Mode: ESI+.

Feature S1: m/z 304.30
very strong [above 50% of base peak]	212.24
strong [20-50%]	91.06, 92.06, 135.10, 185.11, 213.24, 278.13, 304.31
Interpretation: Ion formula probably C21H38N+. tR 12.8 min.

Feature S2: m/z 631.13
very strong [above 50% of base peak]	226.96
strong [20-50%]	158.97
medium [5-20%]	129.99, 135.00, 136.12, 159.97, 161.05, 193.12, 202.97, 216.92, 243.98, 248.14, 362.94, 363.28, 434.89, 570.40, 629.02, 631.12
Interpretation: Likely inorganic or metal-containing ion. (p = 0.65). tR 11.1 min.

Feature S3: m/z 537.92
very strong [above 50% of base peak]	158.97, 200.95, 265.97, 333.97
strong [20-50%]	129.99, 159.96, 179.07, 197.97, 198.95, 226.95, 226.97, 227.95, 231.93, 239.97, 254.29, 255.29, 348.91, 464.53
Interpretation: Likely inorganic or metal-containing ion. (p = 0.65). tR 12.4 min.

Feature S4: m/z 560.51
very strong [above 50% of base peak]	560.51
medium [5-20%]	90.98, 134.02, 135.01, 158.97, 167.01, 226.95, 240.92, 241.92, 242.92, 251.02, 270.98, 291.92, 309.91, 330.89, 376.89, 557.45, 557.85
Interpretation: Ion formula probably C34H67NNaO3+. Another ion of the same compound would help confirm this. tR 11.0 min.

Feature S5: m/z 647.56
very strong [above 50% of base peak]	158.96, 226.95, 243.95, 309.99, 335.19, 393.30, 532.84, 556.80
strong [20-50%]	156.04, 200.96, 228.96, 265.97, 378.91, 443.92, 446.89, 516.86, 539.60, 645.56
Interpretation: Likely inorganic or metal-containing ion. (p = 0.65). tR 12.1 min.

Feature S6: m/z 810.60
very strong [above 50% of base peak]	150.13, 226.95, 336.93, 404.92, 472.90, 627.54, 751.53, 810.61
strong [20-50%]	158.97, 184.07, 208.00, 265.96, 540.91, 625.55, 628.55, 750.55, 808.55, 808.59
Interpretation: Ion formula probably C46H85NO8P+. This scan alone may not settle the call. tR 13.1 min.

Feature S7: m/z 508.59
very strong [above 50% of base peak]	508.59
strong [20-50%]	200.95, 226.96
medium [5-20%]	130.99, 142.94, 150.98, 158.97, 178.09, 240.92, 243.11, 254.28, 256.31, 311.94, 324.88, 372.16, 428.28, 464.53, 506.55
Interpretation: Likely inorganic or metal-containing ion. (p = 0.65). tR 12.0 min.

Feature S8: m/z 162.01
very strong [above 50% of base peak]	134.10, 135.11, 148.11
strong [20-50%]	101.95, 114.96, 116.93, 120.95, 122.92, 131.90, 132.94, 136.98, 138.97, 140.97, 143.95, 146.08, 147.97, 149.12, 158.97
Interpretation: Likely inorganic or metal-containing ion. (p = 0.65). tR 13.3 min.

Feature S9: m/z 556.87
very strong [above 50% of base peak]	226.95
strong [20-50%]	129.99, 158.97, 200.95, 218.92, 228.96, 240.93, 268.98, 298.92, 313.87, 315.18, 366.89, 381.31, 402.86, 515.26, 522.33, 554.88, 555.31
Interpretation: Likely inorganic or metal-containing ion. (p = 0.65). tR 11.4 min.

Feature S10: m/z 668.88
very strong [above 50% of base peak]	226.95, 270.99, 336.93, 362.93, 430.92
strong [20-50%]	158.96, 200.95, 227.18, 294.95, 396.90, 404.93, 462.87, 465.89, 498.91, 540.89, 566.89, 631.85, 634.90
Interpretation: Likely inorganic or metal-containing ion. (p = 0.65). tR 13.1 min.

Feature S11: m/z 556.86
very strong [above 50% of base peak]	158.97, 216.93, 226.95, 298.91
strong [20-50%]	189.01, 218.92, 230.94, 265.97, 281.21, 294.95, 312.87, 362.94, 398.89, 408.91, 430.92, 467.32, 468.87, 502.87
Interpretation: Likely inorganic or metal-containing ion. (p = 0.65). tR 13.1 min.

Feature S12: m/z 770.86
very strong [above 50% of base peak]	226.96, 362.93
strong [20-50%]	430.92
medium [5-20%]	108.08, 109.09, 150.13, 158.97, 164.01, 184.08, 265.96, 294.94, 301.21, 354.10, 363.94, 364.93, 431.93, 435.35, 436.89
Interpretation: Likely salt cluster ion: C11H7O18F6Na10+. This scan alone may not settle the call. (p = 0.87). tR 11.4 min.

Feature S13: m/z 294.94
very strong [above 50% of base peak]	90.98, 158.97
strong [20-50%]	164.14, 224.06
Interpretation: Likely inorganic or metal-containing ion. (p = 0.65). tR 11.4 min.

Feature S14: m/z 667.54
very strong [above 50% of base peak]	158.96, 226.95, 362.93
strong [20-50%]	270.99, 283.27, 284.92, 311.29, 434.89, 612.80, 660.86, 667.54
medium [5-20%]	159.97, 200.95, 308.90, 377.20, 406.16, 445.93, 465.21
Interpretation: Likely inorganic or metal-containing ion. (p = 0.65). tR 12.3 min.

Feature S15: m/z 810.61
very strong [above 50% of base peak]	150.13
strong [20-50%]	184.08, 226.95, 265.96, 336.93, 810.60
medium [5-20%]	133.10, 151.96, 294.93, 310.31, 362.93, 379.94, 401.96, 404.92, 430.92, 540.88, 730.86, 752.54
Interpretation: Ion formula probably C46H85NO8P+. tR 11.2 min.

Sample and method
Organism or sample type: Homo sapiens
Acquired on: maXis
This injection: clinical group: cystic fibrosis; extract: ethyl acetate then methanol; material: sputum; method: Bruker maXis qTOF, positive mode, LC-MS/MS
Dataset: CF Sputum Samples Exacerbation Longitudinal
Tags: cystic fibrosis, sputum
